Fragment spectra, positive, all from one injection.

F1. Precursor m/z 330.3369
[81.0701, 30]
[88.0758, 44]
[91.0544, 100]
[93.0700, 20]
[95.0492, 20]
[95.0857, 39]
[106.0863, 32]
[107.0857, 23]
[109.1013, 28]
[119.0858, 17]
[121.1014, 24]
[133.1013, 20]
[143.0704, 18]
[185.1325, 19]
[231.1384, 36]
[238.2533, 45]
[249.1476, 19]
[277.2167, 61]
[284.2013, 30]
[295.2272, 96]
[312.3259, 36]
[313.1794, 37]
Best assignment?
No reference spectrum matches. No formula scored well. Mass differences fit H2O to 312.3259. Fragments with one fitting formula: 121.1014 C9H13+, 119.0858 C9H11+, 109.1013 C8H13+, 107.0857 C8H11+, 106.0863 C4H12NO2+, 95.0857 C7H11+, 95.0492 C6H7O+, 93.0700 C7H9+, 91.0544 C7H7+, 88.0758 C4H10NO+, 81.0701 C6H9+. Retention 10.0 min.

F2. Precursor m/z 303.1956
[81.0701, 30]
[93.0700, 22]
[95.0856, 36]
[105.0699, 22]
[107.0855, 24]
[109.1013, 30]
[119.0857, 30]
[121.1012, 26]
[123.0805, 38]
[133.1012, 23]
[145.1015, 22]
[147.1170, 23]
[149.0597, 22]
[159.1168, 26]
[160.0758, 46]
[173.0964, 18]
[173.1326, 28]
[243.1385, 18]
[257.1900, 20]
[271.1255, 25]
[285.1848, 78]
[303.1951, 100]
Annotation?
The ion is C19H27O3+. A better scan would help confirm this. Confidence 0.98. Retention 10.0 min.
Structure candidates for C19H26O3 [M+H]+, most likely first: formestane, CC12CCC3C(CCC4=C(O)C(=O)CCC43C)C1CCC2=O: 0.11; something else: 0.89
Annotated peaks: 303.1951 precursor; 285.1848 C19H25O2+ loss of H2O; 257.1900 C18H25O+ loss of CH2O2; 243.1385 C16H19O2+ loss of C3H8O; 173.1326 C13H17+ loss of C6H10O3; 173.0964 C12H13O+ loss of C7H14O2; 159.1168 C12H15+ loss of C7H12O3; 149.0597 C9H9O2+ loss of C10H18O; 147.1170 C11H15+ loss of C8H12O3; 145.1015 C11H13+ loss of C8H14O3; 133.1012 C10H13+ loss of C9H14O3; 123.0805 C8H11O+ loss of C11H16O2; 121.1012 C9H13+ loss of C10H14O3; 119.0857 C9H11+ loss of C10H16O3; 109.1013 C8H13+ loss of C11H14O3; 107.0855 C8H11+ loss of C11H16O3; 105.0699 C8H9+ loss of C11H18O3; 95.0856 C7H11+; 93.0700 C7H9+; 81.0701 C6H9+

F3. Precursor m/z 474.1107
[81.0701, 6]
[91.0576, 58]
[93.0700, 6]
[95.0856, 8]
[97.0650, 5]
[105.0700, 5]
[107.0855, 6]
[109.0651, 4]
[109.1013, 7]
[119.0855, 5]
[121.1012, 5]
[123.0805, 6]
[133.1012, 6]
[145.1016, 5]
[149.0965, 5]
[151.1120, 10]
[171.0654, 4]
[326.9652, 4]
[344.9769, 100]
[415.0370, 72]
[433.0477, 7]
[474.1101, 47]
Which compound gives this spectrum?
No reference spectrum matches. No formula scored well. Mass differences fit C3H9N to 415.0370. Fragments with one fitting formula: 151.1120 C10H15O+, 149.0965 C10H13O+, 133.1012 C10H13+, 123.0805 C8H11O+, 121.1012 C9H13+, 119.0855 C9H11+, 109.1013 C8H13+, 107.0855 C8H11+, 95.0856 C7H11+, 93.0700 C7H9+, 81.0701 C6H9+. Retention 10.0 min.

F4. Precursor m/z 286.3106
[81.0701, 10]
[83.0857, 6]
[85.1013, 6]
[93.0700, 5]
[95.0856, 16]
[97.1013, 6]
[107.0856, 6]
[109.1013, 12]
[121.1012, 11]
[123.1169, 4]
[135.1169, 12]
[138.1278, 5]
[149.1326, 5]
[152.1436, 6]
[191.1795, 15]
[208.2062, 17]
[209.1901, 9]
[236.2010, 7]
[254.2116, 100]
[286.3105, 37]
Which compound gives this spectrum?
Ion formula probably C18H40NO+. Some main peaks are unassigned, so the spectrum may be mixed. Retention 10.0 min.

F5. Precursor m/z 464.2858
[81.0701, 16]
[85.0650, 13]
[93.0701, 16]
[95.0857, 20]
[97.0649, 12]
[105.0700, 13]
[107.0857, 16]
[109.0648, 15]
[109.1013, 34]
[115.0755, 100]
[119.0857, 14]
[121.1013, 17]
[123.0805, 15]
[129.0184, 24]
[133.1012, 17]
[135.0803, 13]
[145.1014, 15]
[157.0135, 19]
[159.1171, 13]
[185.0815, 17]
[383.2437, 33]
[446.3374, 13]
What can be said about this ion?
Ion formula probably C22H42NO9+. Confidence 0.64. Retention 10.0 min.
Annotated peaks: 383.2437 C21H35O6+ loss of CH7NO3; 185.0815 C9H13O4+; 159.1171 C12H15+; 157.0135 C6H5O5+; 145.1014 C11H13+; 135.0803 C9H11O+; 133.1012 C10H13+; 129.0184 C5H5O4+; 123.0805 C8H11O+; 121.1013 C9H13+; 119.0857 C9H11+; 115.0755 C6H11O2+; 109.1013 C8H13+; 109.0648 C7H9O+; 107.0857 C8H11+; 105.0700 C8H9+; 97.0649 C6H9O+; 95.0857 C7H11+; 93.0701 C7H9+; 85.0650 C5H9O+; 81.0701 C6H9+

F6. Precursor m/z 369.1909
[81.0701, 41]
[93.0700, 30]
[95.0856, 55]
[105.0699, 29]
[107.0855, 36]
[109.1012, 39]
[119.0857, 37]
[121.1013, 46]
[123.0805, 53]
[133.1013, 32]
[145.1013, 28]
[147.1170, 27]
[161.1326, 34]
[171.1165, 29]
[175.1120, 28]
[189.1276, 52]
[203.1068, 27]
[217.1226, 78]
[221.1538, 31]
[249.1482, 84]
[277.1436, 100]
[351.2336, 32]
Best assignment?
Ion formula probably C19H29O7+. This ion alone may not settle the call. Confidence 0.86. Retention 10.1 min.
Annotated peaks: 277.1436 C16H21O4+ loss of C3H8O3; 249.1482 C15H21O3+ loss of C4H8O4; 221.1538 C14H21O2+ loss of C5H8O5; 217.1226 C14H17O2+ loss of C5H12O5; 203.1068 C13H15O2+ loss of C6H14O5; 189.1276 C13H17O+ loss of C6H12O6; 175.1120 C12H15O+ loss of C7H14O6; 171.1165 C13H15+ loss of C6H14O7; 161.1326 C12H17+; 147.1170 C11H15+; 145.1013 C11H13+; 133.1013 C10H13+; 123.0805 C8H11O+; 121.1013 C9H13+; 119.0857 C9H11+; 109.1012 C8H13+; 107.0855 C8H11+; 105.0699 C8H9+; 95.0856 C7H11+; 93.0700 C7H9+; 81.0701 C6H9+

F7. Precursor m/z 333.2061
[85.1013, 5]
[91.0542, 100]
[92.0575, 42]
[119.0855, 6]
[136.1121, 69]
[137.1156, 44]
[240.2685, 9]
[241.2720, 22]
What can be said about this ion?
Ion formula probably C20H29O4+. Retention 10.1 min.

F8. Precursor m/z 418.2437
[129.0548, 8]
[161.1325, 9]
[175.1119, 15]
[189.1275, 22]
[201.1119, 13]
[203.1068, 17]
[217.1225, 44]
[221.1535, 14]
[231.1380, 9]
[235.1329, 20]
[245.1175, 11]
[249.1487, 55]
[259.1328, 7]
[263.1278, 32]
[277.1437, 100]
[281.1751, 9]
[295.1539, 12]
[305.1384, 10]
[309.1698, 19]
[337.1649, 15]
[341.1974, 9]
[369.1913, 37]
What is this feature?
C20H36NO8+; most likely C20H32O8 as [M+NH4]+. No structure assigned. Some main peaks are unassigned, so the spectrum may be mixed. Retention 10.1 min.

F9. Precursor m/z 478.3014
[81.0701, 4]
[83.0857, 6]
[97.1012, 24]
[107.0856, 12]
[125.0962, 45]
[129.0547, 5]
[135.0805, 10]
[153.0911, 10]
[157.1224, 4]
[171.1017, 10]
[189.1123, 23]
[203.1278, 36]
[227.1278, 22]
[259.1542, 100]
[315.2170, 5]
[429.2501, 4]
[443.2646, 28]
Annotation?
Ion formula probably C23H44NO9+. Retention 10.1 min.
Annotated peaks: 443.2646 C23H39O8+ loss of H2O + NH3; 429.2501 C22H37O8+ loss of CH7NO; 315.2170 C17H31O5+ loss of C6H13NO4; 259.1542 C13H23O5+; 227.1278 C12H19O4+; 203.1278 C10H19O4+; 189.1123 C9H17O4+; 171.1017 C9H15O3+; 157.1224 C9H17O2+; 153.0911 C9H13O2+; 135.0805 C9H11O+; 129.0547 C6H9O3+; 125.0962 C8H13O+; 107.0856 C8H11+; 97.1012 C7H13+; 83.0857 C6H11+; 81.0701 C6H9+

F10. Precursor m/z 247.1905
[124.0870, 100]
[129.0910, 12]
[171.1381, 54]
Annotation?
C13H27O4+; most likely C13H26O4 as [M+H]+. No structure assigned. Retention 10.1 min.

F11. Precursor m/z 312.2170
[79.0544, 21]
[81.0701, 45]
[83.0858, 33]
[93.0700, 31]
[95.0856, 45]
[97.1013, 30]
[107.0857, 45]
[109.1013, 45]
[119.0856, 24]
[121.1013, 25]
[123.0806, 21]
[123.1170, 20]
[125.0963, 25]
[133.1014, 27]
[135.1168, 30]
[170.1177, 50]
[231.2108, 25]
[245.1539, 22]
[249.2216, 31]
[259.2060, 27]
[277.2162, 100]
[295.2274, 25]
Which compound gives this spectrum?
Ion formula probably C17H30NO4+. Confidence 0.64. Retention 10.1 min.
Annotated peaks: 245.1539 C16H21O2+ loss of CH9NO2; 170.1177 C9H16NO2+ loss of C8H14O2; 135.1168 C10H15+ loss of C7H15NO4; 133.1014 C10H13+ loss of C7H17NO4; 125.0963 C8H13O+ loss of C9H17NO3; 123.1170 C9H15+ loss of C8H15NO4; 123.0806 C8H11O+ loss of C9H19NO3; 121.1013 C9H13+ loss of C8H17NO4; 119.0856 C9H11+ loss of C8H19NO4; 109.1013 C8H13+; 107.0857 C8H11+; 97.1013 C7H13+; 95.0856 C7H11+; 93.0700 C7H9+; 83.0858 C6H11+; 81.0701 C6H9+; 79.0544 C6H7+

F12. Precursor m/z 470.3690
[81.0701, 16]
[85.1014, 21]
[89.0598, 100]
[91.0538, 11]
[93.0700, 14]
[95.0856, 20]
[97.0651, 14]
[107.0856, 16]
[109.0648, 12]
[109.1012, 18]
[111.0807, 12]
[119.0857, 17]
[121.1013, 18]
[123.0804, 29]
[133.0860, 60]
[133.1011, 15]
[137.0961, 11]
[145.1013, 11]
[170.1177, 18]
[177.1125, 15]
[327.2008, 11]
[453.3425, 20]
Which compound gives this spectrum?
[M+NH4]+ of C23H48O8; a weak lead is CCCCCCCCCOCCOCCOCCOCCOCCOCCOCCO or something close to it. Confidence 0.51. Retention 10.1 min.
Structure candidates for C23H48O8 [M+NH4]+, most likely first: CCCCCCCCCOCCOCCOCCOCCOCCOCCOCCO: 0.22; something else: 0.78
Annotated peaks: 453.3425 C23H49O8+ loss of NH3; 327.2008 C14H31O8+ loss of C9H21N; 177.1125 C8H17O4+; 170.1177 C9H16NO2+; 145.1013 C11H13+; 137.0961 C9H13O+; 133.1011 C10H13+; 133.0860 C6H13O3+; 123.0804 C8H11O+; 121.1013 C9H13+; 119.0857 C9H11+; 111.0807 C7H11O+; 109.1012 C8H13+; 109.0648 C7H9O+; 107.0856 C8H11+; 97.0651 C6H9O+; 95.0856 C7H11+; 93.0700 C7H9+; 91.0538 C7H7+; 89.0598 C4H9O2+; 85.1014 C6H13+; 81.0701 C6H9+

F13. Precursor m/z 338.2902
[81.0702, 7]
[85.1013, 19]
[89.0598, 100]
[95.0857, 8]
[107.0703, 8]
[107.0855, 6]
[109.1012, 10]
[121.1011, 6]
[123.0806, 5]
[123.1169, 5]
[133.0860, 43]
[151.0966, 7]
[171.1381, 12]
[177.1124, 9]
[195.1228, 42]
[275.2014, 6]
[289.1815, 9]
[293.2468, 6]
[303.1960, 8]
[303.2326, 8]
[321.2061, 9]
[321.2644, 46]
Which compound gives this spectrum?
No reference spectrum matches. No formula scored well. Mass differences fit NH3 to 321.2644. Fragments with one fitting formula: 151.0966 C6H15O4+, 133.0860 C6H13O3+, 123.1169 C9H15+, 123.0806 C8H11O+, 121.1011 C9H13+, 109.1012 C8H13+, 107.0855 C8H11+, 107.0703 C4H11O3+, 95.0857 C7H11+, 89.0598 C4H9O2+, 85.1013 C6H13+, 81.0702 C6H9+. Retention 10.1 min.

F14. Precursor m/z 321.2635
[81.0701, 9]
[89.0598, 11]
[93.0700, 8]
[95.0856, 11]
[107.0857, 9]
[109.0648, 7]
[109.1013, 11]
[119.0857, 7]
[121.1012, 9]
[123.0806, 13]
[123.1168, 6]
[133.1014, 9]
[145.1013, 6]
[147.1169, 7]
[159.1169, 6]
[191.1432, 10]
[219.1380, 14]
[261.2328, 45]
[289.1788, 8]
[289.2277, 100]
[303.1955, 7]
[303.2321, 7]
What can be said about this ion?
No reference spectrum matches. No formula scored well. Fragments with one fitting formula: 121.1012 C9H13+, 119.0857 C9H11+, 109.1013 C8H13+, 109.0648 C7H9O+, 107.0857 C8H11+, 95.0856 C7H11+, 93.0700 C7H9+, 89.0598 C4H9O2+, 81.0701 C6H9+. Retention 10.1 min.

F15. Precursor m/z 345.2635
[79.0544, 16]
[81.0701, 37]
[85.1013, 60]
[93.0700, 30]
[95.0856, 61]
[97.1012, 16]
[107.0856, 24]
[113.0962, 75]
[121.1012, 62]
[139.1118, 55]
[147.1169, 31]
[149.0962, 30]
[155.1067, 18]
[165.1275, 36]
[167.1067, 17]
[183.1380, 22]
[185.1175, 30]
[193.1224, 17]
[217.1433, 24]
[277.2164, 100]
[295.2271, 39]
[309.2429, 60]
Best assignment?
Tentatively the lipid FA 18:1;O3 methyl ester (C19H36O5, [M+H]+). Confidence 0.54. Retention 10.2 min.
Annotated peaks: 309.2429 C19H33O3+ loss of 2 H2O; 295.2271 C18H31O3+ loss of CH6O2; 277.2164 C18H29O2+ loss of CH8O3; 217.1433 C11H21O4+ loss of C8H16O; 185.1175 C10H17O3+ loss of C9H20O2; 183.1380 C11H19O2+ loss of C8H18O3; 167.1067 C10H15O2+ loss of C9H22O3; 165.1275 C11H17O+ loss of C8H20O4; 155.1067 C9H15O2+ loss of C10H22O3; 149.0962 C10H13O+ loss of C9H24O4; 147.1169 C11H15+ loss of C8H22O5; 139.1118 C9H15O+; 121.1012 C9H13+; 113.0962 C7H13O+; 107.0856 C8H11+; 97.1012 C7H13+; 95.0856 C7H11+; 93.0700 C7H9+; 85.1013 C6H13+; 81.0701 C6H9+; 79.0544 C6H7+

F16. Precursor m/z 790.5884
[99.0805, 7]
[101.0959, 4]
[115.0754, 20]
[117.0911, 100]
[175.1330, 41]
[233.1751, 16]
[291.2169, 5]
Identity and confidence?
[M+NH4]+ of C39H80O14, probably CC(O)COC(C)COC(C)COC(C)COC(C)COC(C)COC(C)COC(C)COC(C)COC(C)COC(C)COC(C)COC(C)CO. Confidence 0.76. Retention 10.2 min.
Structure candidates for C39H80O14 [M+NH4]+, most likely first: CC(O)COC(C)COC(C)COC(C)COC(C)COC(C)COC(C)COC(C)COC(C)COC(C)COC(C)COC(C)COC(C)CO: 0.76; something else: 0.24
Annotated peaks: 291.2169 C15H31O5+; 233.1751 C12H25O4+; 175.1330 C9H19O3+; 117.0911 C6H13O2+; 115.0754 C6H11O2+; 101.0959 C6H13O+; 99.0805 C6H11O+

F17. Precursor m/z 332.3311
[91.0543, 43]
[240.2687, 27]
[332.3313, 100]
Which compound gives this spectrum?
[M]+ of C23H42N: Benzyl-dimethyl-tetradecylammonium, CCCCCCCCCCCCCC[N+](C)(C)Cc1ccccc1, or an isomer much like it. Confidence 0.97. Retention 10.2 min.
Structure candidates for C23H42N [M]+, most likely first: Benzyl-dimethyl-tetradecylammonium, CCCCCCCCCCCCCC[N+](C)(C)Cc1ccccc1: 0.97; something else: 0.03
Annotated peaks: 332.3313 precursor; 240.2687 C16H34N+ loss of C7H8; 91.0543 C7H7+

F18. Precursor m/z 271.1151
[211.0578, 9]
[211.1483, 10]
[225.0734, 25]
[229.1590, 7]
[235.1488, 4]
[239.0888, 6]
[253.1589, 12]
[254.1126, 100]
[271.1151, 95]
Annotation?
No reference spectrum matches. Ranked ion formulas (unconfirmed): C17H19OS+, score 0.58. If C17H19OS+: fragments: 239.0888 C16H15S+, 225.0734 C15H13S+, 211.1483 C16H19+, 211.0578 C14H11S+. Mass differences fit C2H6O to 225.0734. Retention 10.2 min.

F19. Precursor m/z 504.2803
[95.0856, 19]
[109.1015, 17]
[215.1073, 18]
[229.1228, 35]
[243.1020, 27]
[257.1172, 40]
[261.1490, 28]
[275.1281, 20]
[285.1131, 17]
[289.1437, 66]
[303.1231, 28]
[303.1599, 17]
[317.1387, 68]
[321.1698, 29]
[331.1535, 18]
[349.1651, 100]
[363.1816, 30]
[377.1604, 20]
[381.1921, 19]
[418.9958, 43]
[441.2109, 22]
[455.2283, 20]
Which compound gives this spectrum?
The ion is C24H42NO10+. A better scan would help confirm this. Some main peaks are unassigned, so the spectrum may be mixed. Retention 10.2 min.

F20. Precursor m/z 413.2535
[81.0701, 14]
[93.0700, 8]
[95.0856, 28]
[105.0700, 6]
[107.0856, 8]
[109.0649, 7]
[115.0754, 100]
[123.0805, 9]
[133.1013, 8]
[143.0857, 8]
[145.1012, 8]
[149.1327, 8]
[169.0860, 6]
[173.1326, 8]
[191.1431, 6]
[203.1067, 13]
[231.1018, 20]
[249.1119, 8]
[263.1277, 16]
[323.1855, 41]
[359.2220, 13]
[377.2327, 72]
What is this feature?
C22H37O7+; most likely C22H36O7 as [M+H]+. No structure assigned. Confidence 0.87. Retention 10.2 min.
Annotated peaks: 377.2327 C22H33O5+ loss of 2 H2O; 359.2220 C22H31O4+ loss of 3 H2O; 323.1855 C18H27O5+ loss of C4H10O2; 203.1067 C13H15O2+; 191.1431 C13H19O+; 173.1326 C13H17+; 169.0860 C9H13O3+; 149.1327 C11H17+; 145.1012 C11H13+; 143.0857 C11H11+; 133.1013 C10H13+; 123.0805 C8H11O+; 115.0754 C6H11O2+; 109.0649 C7H9O+; 107.0856 C8H11+; 105.0700 C8H9+; 95.0856 C7H11+; 93.0700 C7H9+; 81.0701 C6H9+

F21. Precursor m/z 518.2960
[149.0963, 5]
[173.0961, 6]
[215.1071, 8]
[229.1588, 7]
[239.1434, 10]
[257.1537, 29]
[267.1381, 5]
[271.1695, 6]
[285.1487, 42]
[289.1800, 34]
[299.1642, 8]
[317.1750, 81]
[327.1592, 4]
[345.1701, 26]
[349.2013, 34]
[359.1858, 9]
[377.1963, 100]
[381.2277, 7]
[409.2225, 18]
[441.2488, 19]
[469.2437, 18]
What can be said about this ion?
The ion is C25H44NO10+. A better scan would help confirm this. Some main peaks are unassigned, so the spectrum may be mixed. Retention 10.3 min.

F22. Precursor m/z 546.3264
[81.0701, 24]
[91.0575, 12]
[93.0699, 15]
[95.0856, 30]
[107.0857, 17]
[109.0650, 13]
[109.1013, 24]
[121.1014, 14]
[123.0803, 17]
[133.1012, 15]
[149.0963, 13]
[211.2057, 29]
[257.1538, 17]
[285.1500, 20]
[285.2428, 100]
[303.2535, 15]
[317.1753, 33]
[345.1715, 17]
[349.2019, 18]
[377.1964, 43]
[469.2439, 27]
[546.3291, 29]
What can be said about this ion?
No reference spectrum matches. No formula scored well. Fragments with one fitting formula: 149.0963 C10H13O+, 133.1012 C10H13+, 123.0803 C8H11O+, 121.1014 C9H13+, 109.1013 C8H13+, 109.0650 C7H9O+, 107.0857 C8H11+, 95.0856 C7H11+, 93.0699 C7H9+, 81.0701 C6H9+. Retention 10.3 min.

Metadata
Source given for the study: environmental samples
MS platform: Q Exactive
Study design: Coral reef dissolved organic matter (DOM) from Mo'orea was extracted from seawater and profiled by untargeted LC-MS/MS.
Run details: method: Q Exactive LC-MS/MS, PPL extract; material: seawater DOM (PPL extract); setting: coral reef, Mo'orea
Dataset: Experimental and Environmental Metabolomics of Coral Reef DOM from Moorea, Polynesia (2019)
